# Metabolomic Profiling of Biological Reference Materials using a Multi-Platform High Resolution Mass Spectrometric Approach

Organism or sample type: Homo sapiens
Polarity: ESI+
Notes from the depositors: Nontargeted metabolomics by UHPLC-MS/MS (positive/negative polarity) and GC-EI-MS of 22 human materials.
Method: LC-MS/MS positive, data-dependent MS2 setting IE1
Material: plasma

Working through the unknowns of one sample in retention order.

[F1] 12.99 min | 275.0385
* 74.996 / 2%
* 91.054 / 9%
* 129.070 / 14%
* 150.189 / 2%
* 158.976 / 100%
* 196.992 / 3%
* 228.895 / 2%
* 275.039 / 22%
Tentative composition C16H13Cl2+. Estimated probability 0.80.
Fragment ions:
- 275.039 C16H13Cl2+ precursor
- 158.976 C7H5Cl2+
- 129.070 C10H9+
- 91.054 C7H7+

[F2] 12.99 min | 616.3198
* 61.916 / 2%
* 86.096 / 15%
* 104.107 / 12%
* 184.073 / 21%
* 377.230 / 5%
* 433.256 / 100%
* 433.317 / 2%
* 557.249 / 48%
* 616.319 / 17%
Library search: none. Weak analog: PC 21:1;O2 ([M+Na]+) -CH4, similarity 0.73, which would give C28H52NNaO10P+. Formula: undetermined. Fragments with one fitting formula: 104.107 C5H14NO+, 86.096 C5H12N+.

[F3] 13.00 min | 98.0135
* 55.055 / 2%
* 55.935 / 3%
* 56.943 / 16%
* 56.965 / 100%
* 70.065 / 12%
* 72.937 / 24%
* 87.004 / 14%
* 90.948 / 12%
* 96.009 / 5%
Likely inorganic or metal-containing ion. Estimated probability 0.80.

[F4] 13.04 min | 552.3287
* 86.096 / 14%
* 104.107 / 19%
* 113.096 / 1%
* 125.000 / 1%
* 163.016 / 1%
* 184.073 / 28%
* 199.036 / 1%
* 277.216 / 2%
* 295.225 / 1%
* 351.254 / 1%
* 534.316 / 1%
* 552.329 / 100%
Tentatively the lipid LPC 18:2;O2 (C26H50NO9P, [M+H]+). Estimated probability 0.91.
Fragment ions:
- 552.329 C26H51NO9P+ precursor
- 277.216 C18H29O2+
- 184.073 C5H15NO4P+
- 104.107 C5H14NO+
- 86.096 C5H12N+

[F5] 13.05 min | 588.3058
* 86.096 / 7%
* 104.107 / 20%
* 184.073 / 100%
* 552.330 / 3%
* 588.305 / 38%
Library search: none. Formula: undetermined. Fragments with one fitting formula: 104.107 C5H14NO+, 86.096 C5H12N+.

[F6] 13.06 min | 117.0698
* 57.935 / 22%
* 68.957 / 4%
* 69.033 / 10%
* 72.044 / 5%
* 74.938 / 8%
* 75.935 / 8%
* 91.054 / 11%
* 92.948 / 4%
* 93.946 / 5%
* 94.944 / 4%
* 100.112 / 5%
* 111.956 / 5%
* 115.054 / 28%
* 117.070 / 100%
Ion formula C9H9+; adduct and structure open. Possibly formed in the source.

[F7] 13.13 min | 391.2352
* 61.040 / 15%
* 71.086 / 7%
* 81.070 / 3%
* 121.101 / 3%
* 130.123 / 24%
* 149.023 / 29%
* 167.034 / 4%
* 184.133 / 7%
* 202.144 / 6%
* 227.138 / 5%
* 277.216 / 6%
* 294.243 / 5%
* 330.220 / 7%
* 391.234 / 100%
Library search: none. Formula: undetermined. Fragments with one fitting formula: 130.123 C7H16NO+, 121.101 C9H13+, 81.070 C6H9+, 71.086 C5H11+.

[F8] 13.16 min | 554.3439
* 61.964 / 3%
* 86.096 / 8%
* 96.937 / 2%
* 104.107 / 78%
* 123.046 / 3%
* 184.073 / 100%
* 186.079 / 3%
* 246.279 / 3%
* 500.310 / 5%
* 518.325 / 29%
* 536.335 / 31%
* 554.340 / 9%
Tentatively the lipid PC 18:0;O (C26H52NO9P, [M+H]+). Estimated probability 0.89.
Fragment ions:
- 554.340 C26H53NO9P+ precursor
- 536.335 C26H51NO8P+ (H2O lost)
- 518.325 C26H49NO7P+ (2 H2O lost)
- 184.073 C5H15NO4P+
- 104.107 C5H14NO+
- 86.096 C5H12N+

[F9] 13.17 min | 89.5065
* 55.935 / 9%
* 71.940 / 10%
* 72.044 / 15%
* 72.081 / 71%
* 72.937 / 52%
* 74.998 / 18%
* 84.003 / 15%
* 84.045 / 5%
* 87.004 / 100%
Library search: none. Formula: undetermined.

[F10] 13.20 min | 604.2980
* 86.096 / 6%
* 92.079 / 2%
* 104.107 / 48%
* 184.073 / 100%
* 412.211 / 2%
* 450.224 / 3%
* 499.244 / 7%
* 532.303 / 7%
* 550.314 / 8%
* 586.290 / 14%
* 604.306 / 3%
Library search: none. Formula candidates: C32H43N3NaO7+ (89% of fragment height). Fragments with one fitting formula: 104.107 C5H14NO+, 86.096 C5H12N+.

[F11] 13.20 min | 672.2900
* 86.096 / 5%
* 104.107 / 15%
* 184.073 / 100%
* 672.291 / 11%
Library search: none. Formula candidates: C37H42N3O9+ (100% of fragment height). Fragments with one fitting formula: 104.107 C5H14NO+.

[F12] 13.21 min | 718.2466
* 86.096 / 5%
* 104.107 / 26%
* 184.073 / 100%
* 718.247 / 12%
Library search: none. Formula candidates: C36H41NNaO13+ (86% of fragment height). Fragments with one fitting formula: 104.107 C5H14NO+.

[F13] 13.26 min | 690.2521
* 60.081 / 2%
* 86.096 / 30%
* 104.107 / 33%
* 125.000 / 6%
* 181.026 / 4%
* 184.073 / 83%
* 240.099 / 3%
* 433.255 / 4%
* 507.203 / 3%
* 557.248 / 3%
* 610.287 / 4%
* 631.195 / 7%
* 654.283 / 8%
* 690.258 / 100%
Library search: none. Formula candidates: C30H45NO15P+ (81% of fragment height). Fragments with one fitting formula: 104.107 C5H14NO+, 86.096 C5H12N+.

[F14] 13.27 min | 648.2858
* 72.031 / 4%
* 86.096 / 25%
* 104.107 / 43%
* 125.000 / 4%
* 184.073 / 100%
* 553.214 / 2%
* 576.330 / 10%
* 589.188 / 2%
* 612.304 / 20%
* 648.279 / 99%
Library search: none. Formula: undetermined. Fragments with one fitting formula: 104.107 C5H14NO+, 86.096 C5H12N+.

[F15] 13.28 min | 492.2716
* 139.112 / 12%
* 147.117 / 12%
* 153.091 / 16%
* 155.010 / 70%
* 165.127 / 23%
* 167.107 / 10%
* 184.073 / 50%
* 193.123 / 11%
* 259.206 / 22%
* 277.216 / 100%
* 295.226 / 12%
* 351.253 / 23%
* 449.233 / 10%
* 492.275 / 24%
Tentative composition C23H43NO8P+. Estimated probability 0.53.
Fragment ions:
- 492.275 C23H43NO8P+ precursor
- 351.253 C21H35O4+
- 295.226 C18H31O3+
- 277.216 C18H29O2+
- 259.206 C18H27O+
- 193.123 C12H17O2+
- 184.073 C5H15NO4P+
- 167.107 C10H15O2+
- 165.127 C11H17O+
- 155.010 C3H8O5P+
- 153.091 C9H13O2+
- 147.117 C11H15+
- 139.112 C9H15O+

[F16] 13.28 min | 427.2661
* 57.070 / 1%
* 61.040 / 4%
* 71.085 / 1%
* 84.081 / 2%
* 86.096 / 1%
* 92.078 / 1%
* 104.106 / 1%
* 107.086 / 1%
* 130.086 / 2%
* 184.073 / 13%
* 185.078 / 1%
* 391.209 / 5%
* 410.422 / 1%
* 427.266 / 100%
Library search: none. Formula: undetermined. Fragments with one fitting formula: 130.086 C6H12NO2+, 107.086 C8H11+, 104.106 C5H14NO+, 86.096 C5H12N+, 84.081 C5H10N+, 71.085 C5H11+, 57.070 C4H9+.

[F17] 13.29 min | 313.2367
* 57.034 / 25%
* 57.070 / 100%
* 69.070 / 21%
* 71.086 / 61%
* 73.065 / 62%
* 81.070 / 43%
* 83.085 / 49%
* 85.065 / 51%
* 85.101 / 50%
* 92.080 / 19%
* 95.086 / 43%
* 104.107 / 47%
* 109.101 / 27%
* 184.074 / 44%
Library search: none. Formula: undetermined. Fragments with one fitting formula: 109.101 C8H13+, 104.107 C5H14NO+, 95.086 C7H11+, 85.101 C6H13+, 85.065 C5H9O+, 83.085 C6H11+, 81.070 C6H9+, 73.065 C4H9O+, 71.086 C5H11+, 69.070 C5H9+, 57.070 C4H9+, 57.034 C3H5O+.

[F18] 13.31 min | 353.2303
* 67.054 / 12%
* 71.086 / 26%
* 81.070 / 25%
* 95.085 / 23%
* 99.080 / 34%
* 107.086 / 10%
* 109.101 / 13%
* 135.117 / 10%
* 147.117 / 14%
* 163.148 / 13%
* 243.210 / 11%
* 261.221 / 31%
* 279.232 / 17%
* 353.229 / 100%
Tentative composition C18H34NaO5+. Estimated probability 0.76.
Fragment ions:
- 353.229 C18H34NaO5+ precursor
- 279.232 C18H31O2+ (H3NaO3 lost)
- 261.221 C18H29O+ (H5NaO4 lost)
- 163.148 C12H19+
- 147.117 C11H15+
- 135.117 C10H15+
- 109.101 C8H13+
- 107.086 C8H11+
- 99.080 C6H11O+
- 95.085 C7H11+
- 81.070 C6H9+
- 71.086 C5H11+
- 67.054 C5H7+

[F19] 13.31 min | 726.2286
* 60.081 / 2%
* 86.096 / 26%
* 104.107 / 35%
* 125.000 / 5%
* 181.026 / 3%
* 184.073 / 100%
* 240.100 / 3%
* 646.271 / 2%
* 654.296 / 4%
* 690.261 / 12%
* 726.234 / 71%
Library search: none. Formula: undetermined. Fragments with one fitting formula: 104.107 C5H14NO+, 86.096 C5H12N+.

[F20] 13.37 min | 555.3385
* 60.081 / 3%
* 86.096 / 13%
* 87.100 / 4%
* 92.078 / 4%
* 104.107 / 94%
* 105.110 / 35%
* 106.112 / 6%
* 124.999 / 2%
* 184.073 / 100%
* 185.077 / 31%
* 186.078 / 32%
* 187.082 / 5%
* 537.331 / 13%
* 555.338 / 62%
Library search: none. Formula: undetermined. Fragments with one fitting formula: 104.107 C5H14NO+, 86.096 C5H12N+.

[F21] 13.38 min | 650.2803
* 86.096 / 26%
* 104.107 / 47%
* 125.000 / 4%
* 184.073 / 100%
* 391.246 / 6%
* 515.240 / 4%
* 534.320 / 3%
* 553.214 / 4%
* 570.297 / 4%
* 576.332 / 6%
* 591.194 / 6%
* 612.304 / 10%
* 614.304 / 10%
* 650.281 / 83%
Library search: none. Formula: undetermined. Fragments with one fitting formula: 104.107 C5H14NO+, 86.096 C5H12N+.

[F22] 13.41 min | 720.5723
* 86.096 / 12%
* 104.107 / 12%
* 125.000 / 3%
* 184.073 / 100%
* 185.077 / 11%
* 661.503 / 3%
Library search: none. Formula: undetermined. Fragments with one fitting formula: 104.107 C5H14NO+, 86.096 C5H12N+.

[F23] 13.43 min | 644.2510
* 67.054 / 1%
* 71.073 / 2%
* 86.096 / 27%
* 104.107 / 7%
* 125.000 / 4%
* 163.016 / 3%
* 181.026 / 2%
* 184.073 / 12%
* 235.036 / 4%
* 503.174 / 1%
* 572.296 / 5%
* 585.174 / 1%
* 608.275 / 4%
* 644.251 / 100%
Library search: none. Formula: undetermined. Mass differences fit HCl to 608.275. Fragments with one fitting formula: 104.107 C5H14NO+, 86.096 C5H12N+.

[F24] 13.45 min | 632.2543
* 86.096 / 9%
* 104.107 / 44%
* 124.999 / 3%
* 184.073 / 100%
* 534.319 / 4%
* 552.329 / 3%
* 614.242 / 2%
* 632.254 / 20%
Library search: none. Formula: undetermined. Fragments with one fitting formula: 104.107 C5H14NO+, 86.096 C5H12N+.

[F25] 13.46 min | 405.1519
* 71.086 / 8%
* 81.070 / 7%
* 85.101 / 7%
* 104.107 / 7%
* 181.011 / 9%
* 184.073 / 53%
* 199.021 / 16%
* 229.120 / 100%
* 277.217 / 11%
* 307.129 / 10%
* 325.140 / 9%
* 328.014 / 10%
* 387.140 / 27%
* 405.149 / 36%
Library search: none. Formula: undetermined. Mass differences fit C6H8O6 to 229.120. Fragments with one fitting formula: 104.107 C5H14NO+, 85.101 C6H13+, 81.070 C6H9+, 71.086 C5H11+.

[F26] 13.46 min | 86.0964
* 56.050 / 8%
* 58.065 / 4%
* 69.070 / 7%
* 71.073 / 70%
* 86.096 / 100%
Tentative composition C5H12N+. Possibly formed in the source. Estimated probability 0.85.
Fragment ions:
- 86.096 C5H12N+ precursor
- 69.070 C5H9+ (NH3 lost)
- 58.065 C3H8N+ (C2H4 lost)
- 56.050 C3H6N+ (C2H6 lost)

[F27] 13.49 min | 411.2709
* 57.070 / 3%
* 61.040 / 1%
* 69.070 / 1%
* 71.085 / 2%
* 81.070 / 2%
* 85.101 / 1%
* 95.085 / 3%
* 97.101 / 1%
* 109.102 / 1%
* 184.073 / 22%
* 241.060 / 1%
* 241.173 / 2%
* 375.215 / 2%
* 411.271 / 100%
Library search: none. Formula: undetermined. Fragments with one fitting formula: 109.102 C8H13+, 97.101 C7H13+, 95.085 C7H11+, 85.101 C6H13+, 81.070 C6H9+, 71.085 C5H11+, 57.070 C4H9+.

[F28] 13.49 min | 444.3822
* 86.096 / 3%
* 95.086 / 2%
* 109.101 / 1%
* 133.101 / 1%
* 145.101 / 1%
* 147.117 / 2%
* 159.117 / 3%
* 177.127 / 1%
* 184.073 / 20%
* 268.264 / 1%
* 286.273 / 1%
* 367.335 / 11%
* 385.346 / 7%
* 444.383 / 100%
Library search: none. Formula: undetermined. Fragments with one fitting formula: 159.117 C12H15+, 147.117 C11H15+, 145.101 C11H13+, 133.101 C10H13+, 109.101 C8H13+, 95.086 C7H11+, 86.096 C5H12N+.

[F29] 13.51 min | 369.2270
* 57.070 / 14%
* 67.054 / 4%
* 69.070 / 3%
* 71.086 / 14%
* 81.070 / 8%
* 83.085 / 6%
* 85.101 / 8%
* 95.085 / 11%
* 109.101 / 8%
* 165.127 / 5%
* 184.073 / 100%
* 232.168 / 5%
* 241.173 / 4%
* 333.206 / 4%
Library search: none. Formula candidates: C20H33O6+ (86% of fragment height). If C20H33O6+: assigned ions: 333.206 C20H29O4+, 165.127 C11H17O+, 109.101 C8H13+, 95.085 C7H11+, 85.101 C6H13+, 83.085 C6H11+, 81.070 C6H9+, 71.086 C5H11+, 67.054 C5H7+, 57.070 C4H9+.
